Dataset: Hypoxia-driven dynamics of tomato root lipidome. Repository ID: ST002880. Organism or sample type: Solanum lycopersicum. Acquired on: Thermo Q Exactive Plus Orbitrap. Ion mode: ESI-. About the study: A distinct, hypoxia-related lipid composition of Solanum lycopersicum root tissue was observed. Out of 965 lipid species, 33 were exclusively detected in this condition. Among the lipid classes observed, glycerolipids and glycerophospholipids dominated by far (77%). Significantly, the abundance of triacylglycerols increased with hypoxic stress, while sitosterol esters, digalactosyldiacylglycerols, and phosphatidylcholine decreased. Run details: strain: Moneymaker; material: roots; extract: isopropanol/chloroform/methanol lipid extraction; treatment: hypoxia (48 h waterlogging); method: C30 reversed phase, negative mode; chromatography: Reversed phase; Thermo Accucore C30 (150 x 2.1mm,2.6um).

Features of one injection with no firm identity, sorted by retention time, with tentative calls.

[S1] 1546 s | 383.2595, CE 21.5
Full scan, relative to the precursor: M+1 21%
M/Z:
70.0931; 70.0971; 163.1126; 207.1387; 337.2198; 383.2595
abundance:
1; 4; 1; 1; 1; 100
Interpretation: The ion is C25H35O3-. This scan alone may not settle the call.

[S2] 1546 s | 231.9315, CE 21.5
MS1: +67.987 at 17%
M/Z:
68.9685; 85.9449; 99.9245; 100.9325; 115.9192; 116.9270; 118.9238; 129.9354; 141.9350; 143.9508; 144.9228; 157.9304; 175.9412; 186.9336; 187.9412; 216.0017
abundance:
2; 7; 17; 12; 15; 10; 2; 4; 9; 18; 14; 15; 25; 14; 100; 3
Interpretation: Likely inorganic or metal-containing ion. Confidence 0.80.

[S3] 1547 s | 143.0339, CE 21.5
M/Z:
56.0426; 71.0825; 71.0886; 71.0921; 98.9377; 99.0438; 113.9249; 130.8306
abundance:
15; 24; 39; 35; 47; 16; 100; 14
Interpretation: Likely inorganic or metal-containing ion. This scan alone may not settle the call. Confidence 0.78. The spectrum may be mixed.

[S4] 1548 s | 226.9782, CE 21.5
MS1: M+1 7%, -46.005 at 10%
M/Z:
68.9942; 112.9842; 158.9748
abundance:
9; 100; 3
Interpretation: Likely inorganic or metal-containing ion. This scan alone may not settle the call. Confidence 0.78.

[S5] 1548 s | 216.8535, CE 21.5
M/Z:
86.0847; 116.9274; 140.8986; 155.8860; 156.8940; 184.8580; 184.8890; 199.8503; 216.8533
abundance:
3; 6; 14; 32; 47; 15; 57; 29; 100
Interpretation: Likely inorganic or metal-containing ion. Confidence 0.80. The spectrum may be mixed.

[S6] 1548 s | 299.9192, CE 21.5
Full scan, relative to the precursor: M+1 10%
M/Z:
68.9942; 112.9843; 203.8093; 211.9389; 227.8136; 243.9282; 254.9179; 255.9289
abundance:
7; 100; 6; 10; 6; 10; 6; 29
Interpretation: Likely inorganic or metal-containing ion. Confidence 0.80.

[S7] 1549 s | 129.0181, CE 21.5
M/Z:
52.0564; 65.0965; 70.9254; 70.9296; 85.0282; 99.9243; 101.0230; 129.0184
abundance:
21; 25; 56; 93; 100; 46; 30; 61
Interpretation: Likely inorganic or metal-containing ion. This scan alone may not settle the call. Confidence 0.78. The spectrum may be mixed.

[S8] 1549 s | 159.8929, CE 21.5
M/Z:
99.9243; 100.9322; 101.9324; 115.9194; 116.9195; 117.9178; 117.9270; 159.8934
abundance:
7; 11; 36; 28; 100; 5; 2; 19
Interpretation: Likely inorganic or metal-containing ion. Confidence 0.80. The spectrum may be mixed.

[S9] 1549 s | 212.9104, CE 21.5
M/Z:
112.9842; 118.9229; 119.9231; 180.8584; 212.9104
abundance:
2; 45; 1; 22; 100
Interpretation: Likely inorganic or metal-containing ion. Confidence 0.80.

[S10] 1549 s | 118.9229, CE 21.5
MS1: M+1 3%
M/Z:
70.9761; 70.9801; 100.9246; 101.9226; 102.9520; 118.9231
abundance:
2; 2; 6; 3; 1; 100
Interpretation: Likely inorganic or metal-containing ion. This scan alone may not settle the call. Confidence 0.78.

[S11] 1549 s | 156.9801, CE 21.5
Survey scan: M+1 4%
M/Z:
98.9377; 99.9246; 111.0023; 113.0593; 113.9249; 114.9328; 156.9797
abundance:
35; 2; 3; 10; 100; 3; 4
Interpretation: Likely inorganic or metal-containing ion. Confidence 0.80.

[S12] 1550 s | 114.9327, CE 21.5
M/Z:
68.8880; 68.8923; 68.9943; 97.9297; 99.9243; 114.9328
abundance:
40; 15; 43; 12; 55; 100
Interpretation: Likely inorganic or metal-containing ion. Confidence 0.80.

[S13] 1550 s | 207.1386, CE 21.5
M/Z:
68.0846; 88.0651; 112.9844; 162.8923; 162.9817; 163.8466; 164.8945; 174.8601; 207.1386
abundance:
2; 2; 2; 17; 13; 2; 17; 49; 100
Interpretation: Likely inorganic or metal-containing ion. Confidence 0.80. The spectrum may be mixed.

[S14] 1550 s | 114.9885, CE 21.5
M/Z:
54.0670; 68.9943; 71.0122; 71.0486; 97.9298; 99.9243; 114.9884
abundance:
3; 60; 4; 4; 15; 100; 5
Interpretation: Likely inorganic or metal-containing ion. This scan alone may not settle the call. Confidence 0.78. The spectrum may be mixed.

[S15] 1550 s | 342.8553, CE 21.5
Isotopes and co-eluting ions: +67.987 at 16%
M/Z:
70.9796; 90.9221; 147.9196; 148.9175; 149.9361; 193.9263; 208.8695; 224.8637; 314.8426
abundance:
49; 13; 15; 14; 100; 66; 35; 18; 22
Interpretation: Likely inorganic or metal-containing ion. Confidence 0.80.
